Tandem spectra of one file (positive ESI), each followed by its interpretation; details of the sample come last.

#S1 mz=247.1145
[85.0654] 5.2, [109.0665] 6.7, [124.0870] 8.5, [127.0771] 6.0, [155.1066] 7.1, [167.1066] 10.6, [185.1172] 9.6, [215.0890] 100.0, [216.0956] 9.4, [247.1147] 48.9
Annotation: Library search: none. No formula scored well. Losses from the precursor: CH4O to 215.0890. By mass alone: 85.0654 C5H9O+. Retention time: 48 s.

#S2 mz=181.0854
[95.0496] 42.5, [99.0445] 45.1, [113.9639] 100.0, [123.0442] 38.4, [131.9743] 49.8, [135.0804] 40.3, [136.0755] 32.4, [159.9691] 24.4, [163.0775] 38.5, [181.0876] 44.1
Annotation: Tentative composition C10H13O3+. Retention time: 49 s.

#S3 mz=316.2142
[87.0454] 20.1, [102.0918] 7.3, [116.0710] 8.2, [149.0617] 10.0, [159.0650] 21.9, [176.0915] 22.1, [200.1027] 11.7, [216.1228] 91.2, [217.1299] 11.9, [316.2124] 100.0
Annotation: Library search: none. No formula scored well. By mass alone: 116.0710 C5H10NO2+, 102.0918 C5H12NO+. Retention time: 50 s.

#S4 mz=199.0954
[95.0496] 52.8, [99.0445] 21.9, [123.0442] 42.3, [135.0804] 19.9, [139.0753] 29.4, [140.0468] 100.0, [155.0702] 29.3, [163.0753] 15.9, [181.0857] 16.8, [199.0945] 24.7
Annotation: Likely formula C10H14O4 ([M+H]+, ion C10H15O4+). This scan alone may not settle the call. Retention time: 50 s.
Fragment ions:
199.0945: C10H15O4+ precursor
181.0857: C10H13O3+ (H2O lost)
163.0753: C10H11O2+ (2 H2O lost)
155.0702: C8H11O3+ (C2H4O lost)
140.0468: C7H8O3+•
139.0753: C8H11O2+ (C2H4O2 lost)
135.0804: C9H11O+ (CH2O2 + H2O lost)
123.0442: C7H7O2+ (C3H8O2 lost)
99.0445: C5H7O2+ (C5H8O2 lost)
95.0496: C6H7O+ (C4H8O3 lost)

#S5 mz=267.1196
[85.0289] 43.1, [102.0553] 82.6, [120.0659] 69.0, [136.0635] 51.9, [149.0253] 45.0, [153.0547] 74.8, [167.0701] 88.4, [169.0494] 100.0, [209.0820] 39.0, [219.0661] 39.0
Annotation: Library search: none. No formula scored well. By mass alone: 120.0659 C4H10NO3+, 102.0553 C4H8NO2+, 85.0289 C4H5O2+. Retention time: 50 s.

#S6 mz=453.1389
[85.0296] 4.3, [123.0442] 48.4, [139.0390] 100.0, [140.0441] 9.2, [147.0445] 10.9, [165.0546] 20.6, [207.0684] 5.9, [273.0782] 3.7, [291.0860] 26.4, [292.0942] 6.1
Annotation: Tentatively Catechin 7-O-glucopyranoside, OCC1OC(Oc2cc(O)c3c(c2)OC(c2ccc(O)c(O)c2)C(O)C3)C(O)C(O)C1O or a related isomer (C21H24O11, [M+H]+). Likely class: Flavonoids. Retention time: 50 s.
Fragment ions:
291.0860: C15H15O6+ (C6H10O5 lost)
165.0546: C9H9O3+
147.0445: C9H7O2+
139.0390: C7H7O3+
123.0442: C7H7O2+
Possible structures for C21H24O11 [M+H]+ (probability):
Catechin 7-O-glucopyranoside, OCC1OC(Oc2cc(O)c3c(c2)OC(c2ccc(O)c(O)c2)C(O)C3)C(O)C(O)C1O, p=50%
Catechin-5-O-glucoside, OCC1OC(Oc2cc(O)cc3c2CC(O)C(c2ccc(O)c(O)c2)O3)C(O)C(O)C1O, p=17%
Catechin 4'-O-glucopyranoside, OCC1OC(Oc2ccc(C3Oc4cc(O)cc(O)c4CC3O)cc2O)C(O)C(O)C1O, p=7%
Catechin 3'-glucoside, OCC1OC(Oc2cc(C3Oc4cc(O)cc(O)c4CC3O)ccc2O)C(O)C(O)C1O, p=5%
not listed, p=21%

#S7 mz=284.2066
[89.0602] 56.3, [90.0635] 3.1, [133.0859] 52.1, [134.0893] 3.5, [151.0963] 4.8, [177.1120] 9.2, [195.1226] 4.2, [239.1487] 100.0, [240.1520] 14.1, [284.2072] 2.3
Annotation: Tentatively 3,6,9,12,15-Pentaoxaheptadecan-1-ol, CCOCCOCCOCCOCCOCCO (C12H26O6, [M+NH4]+). Retention time: 51 s.
Fragment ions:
284.2072: C12H30NO6+ precursor
239.1487: C10H23O6+ (C2H7N lost)
195.1226: C8H19O5+ (C4H11NO lost)
151.0963: C6H15O4+ (C6H15NO2 lost)
89.0602: C4H9O2+ (C8H21NO4 lost)
Possible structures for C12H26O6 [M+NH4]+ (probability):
3,6,9,12,15-Pentaoxaheptadecan-1-ol, CCOCCOCCOCCOCCOCCO, p=55%
not listed, p=45%

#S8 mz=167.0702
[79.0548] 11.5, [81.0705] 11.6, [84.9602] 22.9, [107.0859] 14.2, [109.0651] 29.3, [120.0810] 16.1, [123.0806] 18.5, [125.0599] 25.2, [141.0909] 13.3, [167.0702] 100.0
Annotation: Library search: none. No formula scored well. Losses from the precursor: C2H2O to 125.0599, CO2 to 123.0806, C3H2O3 to 81.0705. By mass alone: 125.0599 C7H9O2+, 123.0806 C8H11O+, 109.0651 C7H9O+, 107.0859 C8H11+, 81.0705 C6H9+, 79.0548 C6H7+. Retention time: 51 s.

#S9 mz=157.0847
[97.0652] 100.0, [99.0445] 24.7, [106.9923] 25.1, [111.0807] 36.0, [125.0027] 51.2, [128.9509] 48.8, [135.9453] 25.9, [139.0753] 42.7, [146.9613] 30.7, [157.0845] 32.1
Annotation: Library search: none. No formula scored well. Losses from the precursor: H2O to 139.0753. By mass alone: 111.0807 C7H11O+, 99.0445 C5H7O2+, 97.0652 C6H9O+. Retention time: 51 s.

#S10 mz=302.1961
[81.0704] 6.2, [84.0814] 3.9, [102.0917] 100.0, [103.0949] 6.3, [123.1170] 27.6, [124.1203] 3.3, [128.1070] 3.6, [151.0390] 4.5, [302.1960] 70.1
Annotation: Tentatively CC1(C)CC(OC(=O)CCC(=O)O)CC(C)(C)N1CCO (C15H27NO5, [M+H]+). Retention time: 52 s.
Fragment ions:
302.1960: C15H28NO5+ precursor
151.0390: C8H7O3+ (C7H21NO2 lost)
123.1170: C9H15+ (C6H13NO5 lost)
102.0917: C5H12NO+
81.0704: C6H9+
Possible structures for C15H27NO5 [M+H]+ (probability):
CC1(C)CC(OC(=O)CCC(=O)O)CC(C)(C)N1CCO, p=66%
CC1(C)CC(O)CC(C)(C)N1CCOC(=O)CCC(=O)O, p=5%
CCON1C(C)(C)CC(OC(=O)CCC(=O)O)CC1(C)C, p=4%
CC(O)N1C(C)(C)CC(OC(=O)CCC(=O)O)CC1(C)C, p=3%
not listed, p=22%

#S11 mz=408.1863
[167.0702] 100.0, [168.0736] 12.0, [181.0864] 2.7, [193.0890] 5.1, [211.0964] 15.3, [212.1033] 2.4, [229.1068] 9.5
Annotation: Tentatively COc1cc(CC(O)CO)cc(OC)c1OC1OC(CO)C(O)C(O)C1O or a related isomer (C17H26O10, [M+NH4]+). Retention time: 52 s.
Fragment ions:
229.1068: C11H17O5+ (C6H13NO5 lost)
211.0964: C11H15O4+ (C6H15NO6 lost)
167.0702: C9H11O3+
Possible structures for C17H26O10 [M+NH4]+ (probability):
COc1cc(CC(O)CO)cc(OC)c1OC1OC(CO)C(O)C(O)C1O, p=53%
Todatriol glucoside, COc1cc(CC(O)COC2OC(CO)C(O)C(O)C2O)cc(O)c1OC, p=10%
COc1cc(CC(O)COC2OC(CO)C(O)C(O)C2O)cc(OC)c1O, p=6%
not listed, p=31%

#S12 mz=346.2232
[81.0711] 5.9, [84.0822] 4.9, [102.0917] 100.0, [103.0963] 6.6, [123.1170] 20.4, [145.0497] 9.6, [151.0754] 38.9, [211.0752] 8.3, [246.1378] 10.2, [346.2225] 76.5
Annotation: Likely formula C17H31NO6 ([M+H]+, ion C17H32NO6+). This scan alone may not settle the call. Retention time: 52 s.
Fragment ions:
346.2225: C17H32NO6+ precursor
151.0754: C9H11O2+ (C8H21NO4 lost)
145.0497: C6H9O4+
123.1170: C9H15+
102.0917: C5H12NO+
Possible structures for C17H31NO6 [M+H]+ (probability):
CC1(C)CC(OC(=O)CCC(=O)OCCO)CC(C)(C)N1CCO (in silico), p=13%
CC1(C)CC(OCCOC(=O)CCC(=O)O)CC(C)(C)N1CCO (in silico), p=4%
not listed, p=83%

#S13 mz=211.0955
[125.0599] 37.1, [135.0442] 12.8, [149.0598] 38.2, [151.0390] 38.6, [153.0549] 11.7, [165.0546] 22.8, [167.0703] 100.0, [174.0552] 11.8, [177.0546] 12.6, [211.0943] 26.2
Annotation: Tentative composition C11H15O4+. This scan alone may not settle the call. Retention time: 53 s.
Fragment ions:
211.0943: C11H15O4+ precursor
177.0546: C10H9O3+ (CH6O lost)
167.0703: C9H11O3+ (C2H4O lost)
165.0546: C9H9O3+ (C2H6O lost)
153.0549: C8H9O3+ (C3H6O lost)
151.0390: C8H7O3+ (C3H8O lost)
149.0598: C9H9O2+ (C2H6O2 lost)
135.0442: C8H7O2+ (C3H8O2 lost)
125.0599: C7H9O2+ (C4H6O2 lost)

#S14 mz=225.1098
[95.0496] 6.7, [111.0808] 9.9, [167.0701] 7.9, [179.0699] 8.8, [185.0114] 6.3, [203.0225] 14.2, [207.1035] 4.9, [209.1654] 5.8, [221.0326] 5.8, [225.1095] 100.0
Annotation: Likely formula C10H18O4 ([M+Na]+, ion C10H18NaO4+). Retention time: 53 s.

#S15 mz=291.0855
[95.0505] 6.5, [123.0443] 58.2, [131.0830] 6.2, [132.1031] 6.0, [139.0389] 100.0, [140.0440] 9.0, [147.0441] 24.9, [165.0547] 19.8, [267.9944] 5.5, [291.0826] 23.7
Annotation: Tentatively epicatechin, Oc1cc(O)c2c(c1)OC(c1ccc(O)c(O)c1)C(O)C2 (C15H14O6, [M+H]+). Likely class: Flavonoids. Retention time: 54 s.
Fragment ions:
165.0547: C9H9O3+ (C6H6O3 lost)
147.0441: C9H7O2+ (C6H8O4 lost)
139.0389: C7H7O3+ (C8H8O3 lost)
123.0443: C7H7O2+ (C8H8O4 lost)
Possible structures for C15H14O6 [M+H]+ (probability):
epicatechin, Oc1cc(O)c2c(c1)OC(c1ccc(O)c(O)c1)C(O)C2, p=57%
Oc1cc(O)c(CC2OC2c2ccc(O)c(O)c2)c(O)c1, p=3%
not listed, p=40%

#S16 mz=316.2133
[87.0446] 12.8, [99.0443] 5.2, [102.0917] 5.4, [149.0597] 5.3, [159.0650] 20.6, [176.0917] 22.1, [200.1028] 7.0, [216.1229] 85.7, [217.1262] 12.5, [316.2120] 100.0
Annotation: Tentatively COC(=O)CCC(=O)OCCN1C(C)(C)CC(O)CC1(C)C (C16H29NO5, [M+H]+). Retention time: 55 s.
Fragment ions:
316.2120: C16H30NO5+ precursor
216.1229: C10H18NO4+ (C6H12O lost)
176.0917: C7H14NO4+ (C9H16O lost)
159.0650: C7H11O4+ (C9H19NO lost)
149.0597: C9H9O2+ (C7H21NO3 lost)
102.0917: C5H12NO+
99.0443: C5H7O2+
87.0446: C4H7O2+
Possible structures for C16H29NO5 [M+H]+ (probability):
COC(=O)CCC(=O)OCCN1C(C)(C)CC(O)CC1(C)C, p=62%
C=C(CC(=O)OC)OOCCN1C(C)(C)CC(O)CC1(C)C, p=6%
COC(=O)CCC(=O)OCCN1C(C)(C)CCC(O)C1(C)C, p=3%
not listed, p=29%

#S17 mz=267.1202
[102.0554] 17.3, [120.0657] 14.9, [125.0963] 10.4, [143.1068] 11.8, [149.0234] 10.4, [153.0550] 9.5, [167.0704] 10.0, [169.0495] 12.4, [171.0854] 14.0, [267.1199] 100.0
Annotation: Tentative composition C12H20NaO5+. This scan alone may not settle the call. Retention time: 56 s.

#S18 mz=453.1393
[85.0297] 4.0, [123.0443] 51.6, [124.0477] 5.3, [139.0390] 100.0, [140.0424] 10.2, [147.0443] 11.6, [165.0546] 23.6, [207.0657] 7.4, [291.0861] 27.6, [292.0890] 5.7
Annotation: Tentatively Catechin 7-O-glucopyranoside, OCC1OC(Oc2cc(O)c3c(c2)OC(c2ccc(O)c(O)c2)C(O)C3)C(O)C(O)C1O or a related isomer (C21H24O11, [M+H]+). Likely class: Flavonoids. Retention time: 56 s.
Fragment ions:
291.0861: C15H15O6+ (C6H10O5 lost)
207.0657: C11H11O4+
165.0546: C9H9O3+
147.0443: C9H7O2+
139.0390: C7H7O3+
123.0443: C7H7O2+
Possible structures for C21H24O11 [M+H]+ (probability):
Catechin 7-O-glucopyranoside, OCC1OC(Oc2cc(O)c3c(c2)OC(c2ccc(O)c(O)c2)C(O)C3)C(O)C(O)C1O, p=50%
Catechin-5-O-glucoside, OCC1OC(Oc2cc(O)cc3c2CC(O)C(c2ccc(O)c(O)c2)O3)C(O)C(O)C1O, p=17%
Catechin 4'-O-glucopyranoside, OCC1OC(Oc2ccc(C3Oc4cc(O)cc(O)c4CC3O)cc2O)C(O)C(O)C1O, p=7%
Catechin 3'-glucoside, OCC1OC(Oc2cc(C3Oc4cc(O)cc(O)c4CC3O)ccc2O)C(O)C(O)C1O, p=5%
not listed, p=21%

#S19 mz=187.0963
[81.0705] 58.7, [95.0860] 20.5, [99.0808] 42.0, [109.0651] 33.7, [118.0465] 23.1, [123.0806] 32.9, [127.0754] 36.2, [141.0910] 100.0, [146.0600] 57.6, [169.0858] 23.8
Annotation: Likely formula C9H14O4 ([M+H]+, ion C9H15O4+). Retention time: 56 s.
Fragment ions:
169.0858: C9H13O3+ (H2O lost)
141.0910: C8H13O2+ (CH2O2 lost)
127.0754: C7H11O2+ (C2H4O2 lost)
123.0806: C8H11O+ (CH2O2 + H2O lost)
109.0651: C7H9O+ (C2H6O3 lost)
99.0808: C6H11O+ (C3H4O3 lost)
95.0860: C7H11+ (C2H4O4 lost)
81.0705: C6H9+ (C3H6O4 lost)

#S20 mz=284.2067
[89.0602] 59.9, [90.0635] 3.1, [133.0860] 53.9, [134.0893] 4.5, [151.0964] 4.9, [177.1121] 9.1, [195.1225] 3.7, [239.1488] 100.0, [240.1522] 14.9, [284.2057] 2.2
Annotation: Tentatively 3,6,9,12,15-Pentaoxaheptadecan-1-ol, CCOCCOCCOCCOCCOCCO (C12H26O6, [M+NH4]+). Likely class: Organooxygen compounds. Retention time: 57 s.
Fragment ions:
284.2057: C12H30NO6+ precursor
239.1488: C10H23O6+ (C2H7N lost)
151.0964: C6H15O4+ (C6H15NO2 lost)
89.0602: C4H9O2+ (C8H21NO4 lost)
Possible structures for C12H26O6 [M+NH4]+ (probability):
3,6,9,12,15-Pentaoxaheptadecan-1-ol, CCOCCOCCOCCOCCOCCO, p=55%
not listed, p=45%

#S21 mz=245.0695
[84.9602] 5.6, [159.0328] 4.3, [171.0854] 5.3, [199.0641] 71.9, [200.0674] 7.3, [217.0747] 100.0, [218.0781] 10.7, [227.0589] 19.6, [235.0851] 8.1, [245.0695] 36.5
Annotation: Likely metal adduct ion. Retention time: 58 s.

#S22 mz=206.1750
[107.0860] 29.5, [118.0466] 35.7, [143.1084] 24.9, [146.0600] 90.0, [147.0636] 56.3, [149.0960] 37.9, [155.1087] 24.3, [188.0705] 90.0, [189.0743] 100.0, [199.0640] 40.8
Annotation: Tentative composition C10H24NO3+. Some main peaks are unassigned, so the spectrum may be mixed. Retention time: 59 s.

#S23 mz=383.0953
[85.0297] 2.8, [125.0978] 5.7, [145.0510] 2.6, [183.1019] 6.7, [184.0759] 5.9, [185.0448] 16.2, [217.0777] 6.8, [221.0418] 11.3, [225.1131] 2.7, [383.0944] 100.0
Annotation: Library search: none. No formula scored well. Losses from the precursor: C6H10O5 to 221.0418. By mass alone: 145.0510 C7H5N4+. Retention time: 59 s.

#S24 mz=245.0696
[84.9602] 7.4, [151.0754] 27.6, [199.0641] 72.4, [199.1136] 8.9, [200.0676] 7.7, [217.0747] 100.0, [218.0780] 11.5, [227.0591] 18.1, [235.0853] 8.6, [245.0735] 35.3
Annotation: Likely metal adduct ion. This scan alone may not settle the call. Retention time: 64 s.

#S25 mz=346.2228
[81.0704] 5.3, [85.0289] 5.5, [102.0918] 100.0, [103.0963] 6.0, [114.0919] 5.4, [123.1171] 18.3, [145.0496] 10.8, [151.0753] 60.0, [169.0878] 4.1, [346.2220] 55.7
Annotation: Likely formula C17H31NO6 ([M+H]+, ion C17H32NO6+). This scan alone may not settle the call. Retention time: 64 s.
Fragment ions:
346.2220: C17H32NO6+ precursor
151.0753: C9H11O2+ (C8H21NO4 lost)
145.0496: C6H9O4+
123.1171: C9H15+
114.0919: C6H12NO+
102.0918: C5H12NO+
85.0289: C4H5O2+
81.0704: C6H9+
Possible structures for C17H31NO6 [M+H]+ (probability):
CC1(C)CC(OC(=O)CCC(=O)OCCO)CC(C)(C)N1CCO (in silico), p=14%
CC1(C)CC(OCCOC(=O)CCC(=O)O)CC(C)(C)N1CCO (in silico), p=5%
not listed, p=81%

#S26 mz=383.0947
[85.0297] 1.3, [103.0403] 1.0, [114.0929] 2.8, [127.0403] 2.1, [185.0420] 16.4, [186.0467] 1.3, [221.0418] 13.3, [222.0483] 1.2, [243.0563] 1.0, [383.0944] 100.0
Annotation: Likely Benzoic acid + 1O, 2MeO, O-Hex, COc1cc(C(=O)OC2OC(CO)C(O)C(O)C2O)cc(OC)c1O or a close isomer (C15H20O10, [M+Na]+). Retention time: 64 s.
Fragment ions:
383.0944: C15H20NaO10+ precursor
221.0418: C9H10NaO5+ (C6H10O5 lost)
185.0420: C6H10NaO5+ (C9H10O5 lost)
Possible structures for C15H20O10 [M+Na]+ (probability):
Benzoic acid + 1O, 2MeO, O-Hex, COc1cc(C(=O)OC2OC(CO)C(O)C(O)C2O)cc(OC)c1O, p=13%
Glucosyringic acid, COc1cc(C(=O)O)cc(OC)c1OC1OC(CO)C(O)C(O)C1O, p=4%
not listed, p=83%

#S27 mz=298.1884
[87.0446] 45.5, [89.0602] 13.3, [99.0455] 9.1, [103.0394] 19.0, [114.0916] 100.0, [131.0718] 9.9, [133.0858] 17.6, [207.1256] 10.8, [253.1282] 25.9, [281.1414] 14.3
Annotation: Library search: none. No formula scored well. Losses from the precursor: C3H9NO2 to 207.1256. By mass alone: 114.0916 C6H12NO+, 89.0602 C4H9O2+, 87.0446 C4H7O2+. Retention time: 67 s.

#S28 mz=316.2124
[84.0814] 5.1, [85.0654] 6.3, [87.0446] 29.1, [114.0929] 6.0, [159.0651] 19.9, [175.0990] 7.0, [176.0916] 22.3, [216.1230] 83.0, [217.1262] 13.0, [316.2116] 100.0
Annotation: Tentatively COC(=O)CCC(=O)OCCN1C(C)(C)CC(O)CC1(C)C (C16H29NO5, [M+H]+). Retention time: 67 s.
Fragment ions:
316.2116: C16H30NO5+ precursor
216.1230: C10H18NO4+ (C6H12O lost)
176.0916: C7H14NO4+ (C9H16O lost)
159.0651: C7H11O4+ (C9H19NO lost)
87.0446: C4H7O2+
85.0654: C5H9O+
84.0814: C5H10N+
Possible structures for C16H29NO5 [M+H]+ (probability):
COC(=O)CCC(=O)OCCN1C(C)(C)CC(O)CC1(C)C, p=62%
C=C(CC(=O)OC)OOCCN1C(C)(C)CC(O)CC1(C)C, p=6%
COC(=O)CCC(=O)OCCN1C(C)(C)CCC(O)C1(C)C, p=3%
not listed, p=29%

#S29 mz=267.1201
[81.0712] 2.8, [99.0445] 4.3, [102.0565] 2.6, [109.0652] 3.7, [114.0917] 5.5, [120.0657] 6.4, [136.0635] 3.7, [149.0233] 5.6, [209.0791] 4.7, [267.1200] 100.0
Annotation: Tentative composition C12H20NaO5+. This scan alone may not settle the call. Retention time: 68 s.

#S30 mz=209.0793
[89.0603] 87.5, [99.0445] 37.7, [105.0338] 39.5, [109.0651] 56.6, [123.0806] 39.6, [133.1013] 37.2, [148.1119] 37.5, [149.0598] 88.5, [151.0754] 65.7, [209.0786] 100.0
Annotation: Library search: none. No formula scored well. By mass alone: 123.0806 C8H11O+, 109.0651 C7H9O+, 99.0445 C5H7O2+, 89.0603 C4H9O2+. Commonly read as 89.0603 (polyethylene glycol unit), though other structures fit. Retention time: 68 s.

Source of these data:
Source given for the study: environmental samples
Acquired on: Q-Exactive
Preparation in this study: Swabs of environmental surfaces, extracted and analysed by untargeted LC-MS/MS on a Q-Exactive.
Setting: human habitat
Material: environmental swab
Data set: MS Human Habitat Group 2
Keywords: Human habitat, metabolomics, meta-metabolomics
